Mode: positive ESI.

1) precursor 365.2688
strong (>30%): 365.2698 [C22H37O4+ (precursor)]
medium (5-30%): 57.0707 [C4H9+] 66.0397 69.0707 [C5H9+] 70.9266 91.8652 232.2329 347.2604 [C22H35O3+ (H2O lost)]
-> Tentative composition C22H37O4+. Eluted at 569 s.
Ranked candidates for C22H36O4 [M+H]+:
  2,4-dihydroxy-6-pentadecylbenzoic acid, CCCCCCCCCCCCCCCc1cc(O)cc(O)c1C(=O)O: 0.24
  2,3-dihydroxy-4,5,6-tripentylbenzoic acid, CCCCCc1c(O)c(O)c(C(=O)O)c(CCCCC)c1CCCCC: 0.08
  1-(2,3,4-trihydroxyphenyl)hexadecan-1-one, CCCCCCCCCCCCCCCC(=O)c1ccc(O)c(O)c1O: 0.07
  something else: 0.61

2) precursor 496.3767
strong (>30%): 104.1073 [C5H14NO+]
medium (5-30%): 60.0815 [C3H10N+] 86.0971 [C5H12N+] 91.0061 184.0747 [C5H15NO4P+] 378.8870 496.3816 [C25H55NO6P+ (precursor)]
weak (<5%): 51.0609
-> Probably LPC O-17:0, C25H54NO6P, as [M+H]+. Eluted at 570 s.

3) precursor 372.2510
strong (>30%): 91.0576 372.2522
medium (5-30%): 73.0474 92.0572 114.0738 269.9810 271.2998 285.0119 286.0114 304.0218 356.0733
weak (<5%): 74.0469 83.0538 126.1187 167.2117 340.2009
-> Tentative composition C18H34N3O5+. This spectrum alone may not be enough to confirm it. Eluted at 592 s.

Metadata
Organism: Cyanobacteria
Instrument: Q Exactive
Preparation in this study: Crude extract and SPE fractions of cyanobacterium; C18 Kinetex 100 x 2.1 mm 1.6 um column; Q Exactive positive mode data-dependent MS2 with varying top-N; 5 uL injection.
Sample metadata: method: Q Exactive positive, data-dependent top 4
Data set: Cyanobacteria 2286 metabolomics on Q Exactive
Accession: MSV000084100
